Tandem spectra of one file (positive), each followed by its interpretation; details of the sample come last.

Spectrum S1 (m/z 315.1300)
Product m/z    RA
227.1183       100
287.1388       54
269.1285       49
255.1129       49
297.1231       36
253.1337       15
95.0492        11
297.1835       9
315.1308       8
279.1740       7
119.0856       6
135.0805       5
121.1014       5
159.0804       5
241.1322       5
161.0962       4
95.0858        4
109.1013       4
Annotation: Small ions: 135.0805 C9H11O+, 119.0856 C9H11+, 95.0492 C6H7O+. Observed at 7.4 min.

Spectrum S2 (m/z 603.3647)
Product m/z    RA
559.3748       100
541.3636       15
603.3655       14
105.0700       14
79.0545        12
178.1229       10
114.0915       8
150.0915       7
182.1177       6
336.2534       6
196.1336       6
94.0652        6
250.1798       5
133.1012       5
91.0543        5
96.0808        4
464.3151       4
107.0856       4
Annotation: Ion formula probably C33H51N2O8+. Another ion of the same compound would help confirm this. Confidence 0.69. Observed at 7.4 min.
Peak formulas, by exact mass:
  603.3655 C33H51N2O8+ (precursor)
  559.3748 C32H51N2O6+ loss of CO2
  541.3636 C32H49N2O5+ loss of CH2O3
  464.3151 C30H42NO3+
  336.2534 C20H34NO3+
  250.1798 C15H24NO2+
  196.1336 C11H18NO2+
  182.1177 C10H16NO2+
  178.1229 C11H16NO+
  150.0915 C9H12NO+
  133.1012 C10H13+
  114.0915 C6H12NO+
  105.0700 C8H9+
  96.0808 C6H10N+
  94.0652 C6H8N+
  91.0543 C7H7+
  79.0545 C6H7+

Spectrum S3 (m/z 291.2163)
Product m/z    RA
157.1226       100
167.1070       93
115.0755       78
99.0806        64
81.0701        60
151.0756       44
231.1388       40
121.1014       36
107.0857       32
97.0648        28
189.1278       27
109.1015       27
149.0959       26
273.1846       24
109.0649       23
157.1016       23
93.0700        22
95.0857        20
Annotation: Likely formula C15H30O5 ([M+H]+, ion C15H31O5+). A better scan would help confirm this. Confidence 0.78. Observed at 7.4 min.
Peak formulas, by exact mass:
  189.1278 C13H17O+
  157.1226 C9H17O2+
  157.1016 C12H13+
  151.0756 C9H11O2+
  149.0959 C10H13O+
  121.1014 C9H13+
  115.0755 C6H11O2+
  109.1015 C8H13+
  109.0649 C7H9O+
  107.0857 C8H11+
  99.0806 C6H11O+
  97.0648 C6H9O+
  95.0857 C7H11+
  93.0700 C7H9+
  81.0701 C6H9+
Chance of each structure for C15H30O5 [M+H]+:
  C=CCOCC(C)OCC(C)OCC(C)OCC(C)O, p=0.26
  C=CCOCC(CC)(CO)COCC(CC)(CO)CO, p=0.19
  something else, p=0.55

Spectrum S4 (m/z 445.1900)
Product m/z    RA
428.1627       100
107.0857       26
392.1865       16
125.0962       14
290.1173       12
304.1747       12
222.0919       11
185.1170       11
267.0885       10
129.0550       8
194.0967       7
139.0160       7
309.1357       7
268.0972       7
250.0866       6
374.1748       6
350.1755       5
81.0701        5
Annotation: Ranked ion formulas (unconfirmed): C23H30N2O5P+ (95% of fragment height). Neutral losses: NH3 to 428.1627. Small ions: 129.0550 C6H9O3+, 125.0962 C8H13O+, 107.0857 C8H11+, 81.0701 C6H9+. Observed at 7.5 min.

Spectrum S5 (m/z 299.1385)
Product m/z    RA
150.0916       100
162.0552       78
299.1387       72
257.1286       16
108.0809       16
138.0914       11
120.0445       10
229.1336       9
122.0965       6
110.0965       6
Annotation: The ion is C17H19N2O3+. A better scan would help confirm this. Confidence 0.91. Observed at 7.5 min.
Peak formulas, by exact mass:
  299.1387 C17H19N2O3+ (precursor)
  257.1286 C15H17N2O2+ loss of C2H2O
  229.1336 C14H17N2O+ loss of C3H2O2
  162.0552 C9H8NO2+
  150.0916 C9H12NO+
  138.0914 C8H12NO+
  122.0965 C8H12N+
  120.0445 C7H6NO+
  110.0965 C7H12N+
  108.0809 C7H10N+

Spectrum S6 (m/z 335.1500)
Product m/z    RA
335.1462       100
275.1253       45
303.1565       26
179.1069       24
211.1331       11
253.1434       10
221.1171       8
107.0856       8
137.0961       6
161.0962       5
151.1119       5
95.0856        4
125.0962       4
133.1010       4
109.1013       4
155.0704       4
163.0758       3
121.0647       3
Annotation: Small ions: 155.0704 C8H11O3+, 151.1119 C10H15O+, 137.0961 C9H13O+, 133.1010 C10H13+, 125.0962 C8H13O+, 121.0647 C8H9O+, 109.1013 C8H13+, 107.0856 C8H11+, 95.0856 C7H11+. Observed at 7.5 min.

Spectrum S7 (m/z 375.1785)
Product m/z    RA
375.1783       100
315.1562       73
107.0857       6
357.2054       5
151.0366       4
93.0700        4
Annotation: Likely formula C19H28O6 ([M+Na]+, ion C19H28NaO6+). Confidence 0.77. Observed at 7.5 min.
Peak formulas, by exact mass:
  375.1783 C19H28NaO6+ (precursor)
  315.1562 C17H24NaO4+ loss of C2H4O2
  151.0366 C6H8NaO3+
  107.0857 C8H11+
  93.0700 C7H9+

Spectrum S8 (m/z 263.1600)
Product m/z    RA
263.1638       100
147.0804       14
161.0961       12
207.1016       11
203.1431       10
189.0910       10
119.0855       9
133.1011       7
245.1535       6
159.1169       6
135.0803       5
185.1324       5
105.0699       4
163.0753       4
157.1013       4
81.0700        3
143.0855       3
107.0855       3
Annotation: Small ions: 107.0855 C8H11+, 81.0700 C6H9+. Observed at 7.5 min.

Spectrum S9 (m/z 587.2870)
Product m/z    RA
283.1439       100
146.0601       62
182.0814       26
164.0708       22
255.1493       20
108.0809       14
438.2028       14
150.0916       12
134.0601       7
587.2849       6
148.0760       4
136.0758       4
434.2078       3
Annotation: Likely formula C33H38N4O6 ([M+H]+, ion C33H39N4O6+). Likely class: Tetrapyrroles and derivatives. Confidence 0.87. Observed at 7.6 min.
Peak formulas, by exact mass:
  587.2849 C33H39N4O6+ (precursor)
  438.2028 C24H28N3O5+
  283.1439 C17H19N2O2+
  255.1493 C16H19N2O+
  182.0814 C9H12NO3+
  164.0708 C9H10NO2+
  150.0916 C9H12NO+
  148.0760 C9H10NO+
  146.0601 C9H8NO+
  134.0601 C8H8NO+
  108.0809 C7H10N+
Chance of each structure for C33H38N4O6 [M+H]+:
  C=CC1=C(C)C(Cc2[nH]c(C3CC(=O)c4c3[nH]c(Cc3[nH]c(C=O)c(C)c3CCO)c4C)c(CCC(=O)O)c2C)NC1=O, p=0.12
  something else, p=0.88

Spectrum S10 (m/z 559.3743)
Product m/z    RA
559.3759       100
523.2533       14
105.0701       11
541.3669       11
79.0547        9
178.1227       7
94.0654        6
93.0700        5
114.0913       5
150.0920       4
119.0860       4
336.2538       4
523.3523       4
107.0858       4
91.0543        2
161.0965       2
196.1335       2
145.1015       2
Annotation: Ion formula probably C32H51N2O6+. Likely class: Steroids and steroid derivatives. A better scan would help confirm this. Confidence 0.84. Observed at 7.6 min.
Peak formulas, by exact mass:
  559.3759 C32H51N2O6+ (precursor)
  523.3523 C32H47N2O4+ loss of 2 H2O
  336.2538 C20H34NO3+
  196.1335 C11H18NO2+
  178.1227 C11H16NO+
  161.0965 C11H13O+
  150.0920 C9H12NO+
  145.1015 C11H13+
  119.0860 C9H11+
  114.0913 C6H12NO+
  107.0858 C8H11+
  105.0701 C8H9+
  94.0654 C6H8N+
  93.0700 C7H9+
  91.0543 C7H7+
  79.0547 C6H7+

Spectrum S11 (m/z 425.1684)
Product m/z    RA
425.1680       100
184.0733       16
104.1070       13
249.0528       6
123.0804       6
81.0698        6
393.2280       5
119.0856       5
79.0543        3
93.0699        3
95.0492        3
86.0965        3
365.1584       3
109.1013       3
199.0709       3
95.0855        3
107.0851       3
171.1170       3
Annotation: Ranked ion formulas (unconfirmed): C21H26N2NaO6+ (90% of fragment height). Small ions: 171.1170 C13H15+, 123.0804 C8H11O+, 119.0856 C9H11+, 109.1013 C8H13+, 107.0851 C8H11+, 104.1070 C5H14NO+, 95.0855 C7H11+, 95.0492 C6H7O+, 93.0699 C7H9+, 86.0965 C5H12N+, 81.0698 C6H9+, 79.0543 C6H7+. Observed at 7.6 min.

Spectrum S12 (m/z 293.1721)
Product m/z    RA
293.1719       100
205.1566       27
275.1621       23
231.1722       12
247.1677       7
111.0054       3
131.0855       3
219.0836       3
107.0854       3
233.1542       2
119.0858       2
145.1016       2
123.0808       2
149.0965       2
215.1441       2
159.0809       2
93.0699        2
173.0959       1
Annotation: Likely formula C15H26O4 ([M+Na]+, ion C15H26NaO4+). Confidence 0.80. Observed at 7.7 min.
Peak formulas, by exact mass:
  293.1719 C15H26NaO4+ (precursor)
  275.1621 C15H24NaO3+ loss of H2O
  247.1677 C14H24NaO2+ loss of CH2O2
  233.1542 C15H21O2+ loss of H5NaO2
  231.1722 C14H24NaO+ loss of CH2O3
  215.1441 C15H19O+ loss of H7NaO3
  205.1566 C12H22NaO+ loss of C3H4O3
  173.0959 C12H13O+
  159.0809 C11H11O+
  149.0965 C10H13O+
  145.1016 C11H13+
  131.0855 C10H11+
  123.0808 C8H11O+
  119.0858 C9H11+
  111.0054 C3H4NaO3+
  107.0854 C8H11+
  93.0699 C7H9+

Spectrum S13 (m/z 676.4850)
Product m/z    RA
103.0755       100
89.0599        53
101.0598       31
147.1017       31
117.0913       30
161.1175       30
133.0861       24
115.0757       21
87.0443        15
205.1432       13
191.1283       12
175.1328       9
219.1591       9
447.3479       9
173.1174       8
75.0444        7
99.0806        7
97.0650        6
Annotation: Likely formula C32H66O13 ([M+NH4]+, ion C32H70NO13+). Confidence 0.82. Observed at 7.7 min.
Peak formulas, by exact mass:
  219.1591 C11H23O4+
  205.1432 C10H21O4+
  191.1283 C9H19O4+
  175.1328 C9H19O3+
  173.1174 C9H17O3+
  161.1175 C8H17O3+
  147.1017 C7H15O3+
  133.0861 C6H13O3+
  117.0913 C6H13O2+
  115.0757 C6H11O2+
  103.0755 C5H11O2+
  101.0598 C5H9O2+
  99.0806 C6H11O+
  97.0650 C6H9O+
  89.0599 C4H9O2+
  87.0443 C4H7O2+
  75.0444 C3H7O2+

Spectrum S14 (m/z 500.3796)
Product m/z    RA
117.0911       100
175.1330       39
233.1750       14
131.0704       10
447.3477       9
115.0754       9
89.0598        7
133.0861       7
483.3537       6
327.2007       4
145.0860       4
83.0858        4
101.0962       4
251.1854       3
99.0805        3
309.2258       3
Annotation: [M+NH4]+ of C24H50O9, probably PPG (8), CC(O)COC(C)COC(C)COC(C)COC(C)COC(C)COC(C)COC(C)CO. Likely class: Organooxygen compounds. Confidence 0.75. Observed at 7.8 min.
Peak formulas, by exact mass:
  483.3537 C24H51O9+ loss of NH3
  327.2007 C14H31O8+
  233.1750 C12H25O4+
  175.1330 C9H19O3+
  145.0860 C7H13O3+
  133.0861 C6H13O3+
  131.0704 C6H11O3+
  117.0911 C6H13O2+
  115.0754 C6H11O2+
  89.0598 C4H9O2+
Chance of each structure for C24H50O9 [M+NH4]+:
  PPG (8), CC(O)COC(C)COC(C)COC(C)COC(C)COC(C)COC(C)COC(C)CO, p=0.75
  OCCCOCCCOCCCOCCCOCCCOCCCOCCCOCCCO, p=0.05
  CC(O)COC(C)COC(C)COC(C)COCC(C)OCC(C)OCC(C)OCC(C)O, p=0.04
  something else, p=0.16

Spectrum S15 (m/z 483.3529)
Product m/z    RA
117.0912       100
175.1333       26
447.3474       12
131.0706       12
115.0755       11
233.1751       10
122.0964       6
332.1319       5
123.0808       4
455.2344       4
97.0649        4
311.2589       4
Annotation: Tentatively PPG (8), CC(O)COC(C)COC(C)COC(C)COC(C)COC(C)COC(C)COC(C)CO (C24H50O9, [M+H]+). Likely class: Organooxygen compounds. Confidence 0.60. Observed at 7.8 min.
Peak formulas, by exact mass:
  233.1751 C12H25O4+
  175.1333 C9H19O3+
  131.0706 C6H11O3+
  123.0808 C8H11O+
  117.0912 C6H13O2+
  115.0755 C6H11O2+
  97.0649 C6H9O+
Chance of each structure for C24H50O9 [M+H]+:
  PPG (8), CC(O)COC(C)COC(C)COC(C)COC(C)COC(C)COC(C)COC(C)CO, p=0.60
  CC(O)COC(C)COC(C)COC(C)COCC(C)OCC(C)OCC(C)OCC(C)O, p=0.06
  OCCCOCCCOCCCOCCCOCCCOCCCOCCCOCCCO, p=0.06
  something else, p=0.28

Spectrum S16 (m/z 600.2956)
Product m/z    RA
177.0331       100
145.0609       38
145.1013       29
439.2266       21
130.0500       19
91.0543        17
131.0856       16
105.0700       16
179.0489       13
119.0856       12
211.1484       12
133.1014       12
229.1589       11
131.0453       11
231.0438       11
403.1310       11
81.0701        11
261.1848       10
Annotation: Ranked ion formulas (unconfirmed): C28H46N3O9S+ (100% of fragment height). Assuming C28H46N3O9S+: assigned ions: 439.2266 C22H35N2O5S+, 261.1848 C17H25O2+, 229.1589 C16H21O+, 211.1484 C16H19+, 145.1013 C11H13+, 145.0609 C5H9N2O3+, 133.1014 C10H13+, 131.0856 C10H11+, 131.0453 C4H7N2O3+, 130.0500 C5H8NO3+, 119.0856 C9H11+, 105.0700 C8H9+, 91.0543 C7H7+, 81.0701 C6H9+. Observed at 7.8 min.

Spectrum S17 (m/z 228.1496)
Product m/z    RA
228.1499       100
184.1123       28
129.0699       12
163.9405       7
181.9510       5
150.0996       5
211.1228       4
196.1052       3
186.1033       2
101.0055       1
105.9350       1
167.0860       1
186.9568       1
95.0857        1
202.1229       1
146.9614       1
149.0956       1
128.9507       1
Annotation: Ion formula probably C14H18N3+. Confidence 0.84. Observed at 7.9 min.
Peak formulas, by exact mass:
  228.1499 C14H18N3+ (precursor)
  211.1228 C14H15N2+ loss of NH3
  186.1033 C11H12N3+ loss of C3H6
  184.1123 C13H14N+ loss of CH4N2
  129.0699 C10H9+ loss of C4H9N3
Chance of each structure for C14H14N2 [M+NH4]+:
  CC(C#N)C1CCC(C#N)c2ccccc21, p=0.23
  something else, p=0.77

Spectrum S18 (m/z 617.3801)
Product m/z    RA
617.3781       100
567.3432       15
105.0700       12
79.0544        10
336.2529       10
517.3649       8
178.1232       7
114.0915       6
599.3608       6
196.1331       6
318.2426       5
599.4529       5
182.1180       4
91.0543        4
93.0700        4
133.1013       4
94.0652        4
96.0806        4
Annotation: Ranked ion formulas (unconfirmed): C34H53N2O8+ (90% of fragment height). Small ions: 133.1013 C10H13+, 114.0915 C6H12NO+, 105.0700 C8H9+, 96.0806 C6H10N+, 94.0652 C6H8N+, 93.0700 C7H9+, 91.0543 C7H7+, 79.0544 C6H7+. Observed at 7.9 min.

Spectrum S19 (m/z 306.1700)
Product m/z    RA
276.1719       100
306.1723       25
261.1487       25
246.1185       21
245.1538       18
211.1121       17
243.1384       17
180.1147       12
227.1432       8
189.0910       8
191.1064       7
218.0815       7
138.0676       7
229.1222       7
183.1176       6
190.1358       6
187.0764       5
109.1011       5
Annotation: Ion formula probably C17H24NO4+. This spectrum alone may not be enough to confirm it. Observed at 7.9 min.

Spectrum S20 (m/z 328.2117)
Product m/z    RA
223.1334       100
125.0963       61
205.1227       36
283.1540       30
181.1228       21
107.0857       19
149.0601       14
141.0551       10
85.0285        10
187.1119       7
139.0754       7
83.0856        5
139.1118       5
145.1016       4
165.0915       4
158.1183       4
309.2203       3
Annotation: Likely formula C17H26O5 ([M+NH4]+, ion C17H30NO5+). Confidence 0.86. Observed at 7.9 min.
Peak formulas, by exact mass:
  283.1540 C15H23O5+ loss of C2H7N
  223.1334 C13H19O3+
  181.1228 C11H17O2+
  149.0601 C9H9O2+
  145.1016 C11H13+
  141.0551 C7H9O3+
  139.1118 C9H15O+
  139.0754 C8H11O2+
  125.0963 C8H13O+
  107.0857 C8H11+
  85.0285 C4H5O2+
  83.0856 C6H11+

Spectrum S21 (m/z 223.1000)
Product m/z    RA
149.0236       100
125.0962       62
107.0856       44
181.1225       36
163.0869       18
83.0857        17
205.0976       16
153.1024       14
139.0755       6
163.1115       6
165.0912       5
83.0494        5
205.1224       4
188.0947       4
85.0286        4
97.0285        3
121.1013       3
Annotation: Ion formula probably C9H19O4S+. This spectrum alone may not be enough to confirm it. Much of the strong signal is not assigned to this ion. Observed at 8.0 min.

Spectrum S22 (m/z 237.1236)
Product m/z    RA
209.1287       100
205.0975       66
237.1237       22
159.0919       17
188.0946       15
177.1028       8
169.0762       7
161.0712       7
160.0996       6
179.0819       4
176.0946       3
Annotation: Likely formula C12H16N2O3 ([M+H]+, ion C12H17N2O3+). Confidence 0.87. Observed at 8.0 min.
Peak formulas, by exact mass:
  237.1237 C12H17N2O3+ (precursor)
  209.1287 C11H17N2O2+ loss of CO
  205.0975 C11H13N2O2+ loss of CH4O
  188.0946 C11H12N2O+•
  179.0819 C9H11N2O2+ loss of C3H6O
  177.1028 C10H13N2O+ loss of C2H4O2
  169.0762 C11H9N2+ loss of CH8O3
  161.0712 C9H9N2O+ loss of C3H8O2
  159.0919 C10H11N2+ loss of C2H6O3
Chance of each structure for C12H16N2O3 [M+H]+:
  COCCN(C)c1ccc2c(c1)NC(=O)C2O, p=0.07
  8-methoxy-4-(2-methoxyethyl)-1,3-dihydroquinoxalin-2-one, COCCN1CC(=O)Nc2c(OC)cccc21, p=0.03
  something else, p=0.90

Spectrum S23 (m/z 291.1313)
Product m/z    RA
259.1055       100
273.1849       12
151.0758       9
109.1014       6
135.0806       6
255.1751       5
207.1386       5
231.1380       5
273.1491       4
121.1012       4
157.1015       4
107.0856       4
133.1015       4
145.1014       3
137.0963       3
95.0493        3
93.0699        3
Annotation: Ion formula probably C10H19N4O6+. This spectrum alone may not be enough to confirm it. Observed at 8.0 min.

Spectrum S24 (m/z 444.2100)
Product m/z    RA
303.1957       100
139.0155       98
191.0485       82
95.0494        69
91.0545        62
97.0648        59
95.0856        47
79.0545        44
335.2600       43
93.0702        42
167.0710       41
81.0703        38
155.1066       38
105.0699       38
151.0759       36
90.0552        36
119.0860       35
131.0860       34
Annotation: Small ions: 167.0710 C9H11O3+, 155.1066 C9H15O2+, 151.0759 C9H11O2+, 131.0860 C10H11+, 119.0860 C9H11+, 105.0699 C8H9+, 97.0648 C6H9O+, 95.0856 C7H11+, 95.0494 C6H7O+, 93.0702 C7H9+, 91.0545 C7H7+, 90.0552 C3H8NO2+, 81.0703 C6H9+, 79.0545 C6H7+. Observed at 8.0 min.

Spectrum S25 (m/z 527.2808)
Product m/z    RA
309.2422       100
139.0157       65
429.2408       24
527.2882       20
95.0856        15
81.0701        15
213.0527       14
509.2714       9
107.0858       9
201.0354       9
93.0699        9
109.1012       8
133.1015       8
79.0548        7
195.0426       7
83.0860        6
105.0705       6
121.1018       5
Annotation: Ranked ion formulas (unconfirmed): C24H48O8PS+ (100% of fragment height). Small ions: 133.1015 C10H13+, 121.1018 C9H13+, 109.1012 C8H13+, 107.0858 C8H11+, 105.0705 C8H9+, 95.0856 C7H11+, 93.0699 C7H9+, 83.0860 C6H11+, 81.0701 C6H9+, 79.0548 C6H7+. Observed at 8.1 min.

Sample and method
Organism or sample type: Pseudo-nitzschia hasleana
Instrument: Q-Exactive
Study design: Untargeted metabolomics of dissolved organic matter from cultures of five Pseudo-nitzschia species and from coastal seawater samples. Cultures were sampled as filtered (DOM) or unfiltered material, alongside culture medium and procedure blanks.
Material: culture dissolved organic matter
Extract: unfiltered
Title: Pseudonitzschia Metabolomes
